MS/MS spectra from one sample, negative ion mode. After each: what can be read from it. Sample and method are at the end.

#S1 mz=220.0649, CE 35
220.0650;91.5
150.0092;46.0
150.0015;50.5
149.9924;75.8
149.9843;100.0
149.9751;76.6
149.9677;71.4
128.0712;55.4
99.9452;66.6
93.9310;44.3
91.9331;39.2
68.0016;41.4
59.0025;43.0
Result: The ion is C8H14NO4S-. This scan alone may not settle the call. Some main peaks are unassigned, so the spectrum may be mixed. It comes off at 6.3 min.

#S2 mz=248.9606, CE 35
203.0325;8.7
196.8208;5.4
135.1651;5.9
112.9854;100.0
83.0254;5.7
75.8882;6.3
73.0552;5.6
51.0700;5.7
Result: Likely inorganic or metal-containing ion. This scan alone may not settle the call. Confidence 0.78. It comes off at 6.3 min.

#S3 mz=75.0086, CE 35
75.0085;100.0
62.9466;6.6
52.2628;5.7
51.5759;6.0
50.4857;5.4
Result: The ion is C2H3O3-. This scan alone may not settle the call. It comes off at 6.3 min.

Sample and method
Organism or sample type: Homo sapiens
Mass spectrometer: Thermo Fusion Tribrid Orbitrap
Sample: treatment: before FMT-AID; clinical group: ulcerative colitis; material: colon biopsy; sample source: Biopsy; factor: Pre-FMT; chromatography: Reversed phase; ACQUITY UPLC CSH C18 (100 x 1 mm, 1.7 um)
Study: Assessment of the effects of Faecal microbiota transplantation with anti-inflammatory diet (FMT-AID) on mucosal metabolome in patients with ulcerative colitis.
